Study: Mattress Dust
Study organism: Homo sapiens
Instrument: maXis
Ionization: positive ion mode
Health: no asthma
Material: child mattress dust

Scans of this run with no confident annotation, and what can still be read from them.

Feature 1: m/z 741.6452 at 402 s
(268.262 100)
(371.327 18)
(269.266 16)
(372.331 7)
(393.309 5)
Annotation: Tentative composition C42H85N4O6+.
Fragment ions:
m/z 268.262 C17H34NO+
Ranked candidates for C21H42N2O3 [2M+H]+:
0.30 Myristamidopropyl betaine, CCCCCCCCCCCCCC(=O)NCCC[N+](C)(C)CC(=O)[O-]
0.70 none of these

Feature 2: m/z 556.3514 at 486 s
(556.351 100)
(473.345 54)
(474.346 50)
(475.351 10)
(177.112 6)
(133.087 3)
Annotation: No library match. Tentative formulas, best first: C29H50NO9+, score 0.10.

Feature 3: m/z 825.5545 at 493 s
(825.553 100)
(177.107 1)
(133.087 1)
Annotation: Tentative composition C40H82NaO15+. Another ion of the same compound would help confirm this.
